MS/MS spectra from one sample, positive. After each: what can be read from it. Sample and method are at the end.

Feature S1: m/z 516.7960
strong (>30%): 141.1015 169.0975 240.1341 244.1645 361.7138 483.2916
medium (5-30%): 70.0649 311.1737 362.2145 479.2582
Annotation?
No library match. Formula: undetermined. Small ions: 70.0649 C4H8N+. Often a marker: 70.0649 (proline immonium); isomers are possible. RT 2.6 min.

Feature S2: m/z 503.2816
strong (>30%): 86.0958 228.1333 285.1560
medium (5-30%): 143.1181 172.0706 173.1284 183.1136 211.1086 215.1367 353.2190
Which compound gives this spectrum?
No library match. Formula: undetermined. Small ions: 172.0706 C6H10N3O3+, 143.1181 C7H15N2O+, 86.0958 C5H12N+. Often a marker: 86.0958 (leucine or isoleucine immonium); isomers are possible. RT 2.7 min.

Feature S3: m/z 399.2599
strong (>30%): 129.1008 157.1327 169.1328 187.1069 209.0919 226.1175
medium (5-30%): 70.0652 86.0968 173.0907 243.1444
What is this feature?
C19H35N4O5+; most likely C19H34N4O5 as [M+H]+. No structure assigned. Class: Polypeptides. A better scan would help confirm this. RT 2.6 min.
Fragment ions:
  70.0652 = C4H8N+
  86.0968 = C5H12N+
  157.1327 = C8H17N2O+
  169.1328 = C9H17N2O+
  173.0907 = C7H13N2O3+
  187.1069 = C8H15N2O3+
  209.0919 = C10H13N2O3+ loss of C9H22N2O2
  226.1175 = C10H16N3O3+ loss of C9H19NO2
  243.1444 = C10H19N4O3+ loss of C9H16O2
Chance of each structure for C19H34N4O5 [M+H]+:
  CC(C)CC(N)C(=O)NC(C(=O)N1CCCC1C(=O)NC(C)C(=O)O)C(C)C (in silico) (0.05)
  CCC(C)C(N)C(=O)NC(C(=O)N1CCCC1C(=O)NC(C)C(=O)O)C(C)C (in silico) (0.04)
  CCC(C)C(NC(=O)C(N)C(C)C)C(=O)N1CCCC1C(=O)NC(C)C(=O)O (in silico) (0.04)
  other (0.87)

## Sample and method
Organism or sample type: Acinonyx jubatus
Mass spectrometer: maXis
Study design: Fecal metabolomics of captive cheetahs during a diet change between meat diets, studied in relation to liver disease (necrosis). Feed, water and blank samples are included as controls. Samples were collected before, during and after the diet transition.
Method: C18 positive ESI maXis
Health: unhealthy
Material: feces
Time: Day 18
Project: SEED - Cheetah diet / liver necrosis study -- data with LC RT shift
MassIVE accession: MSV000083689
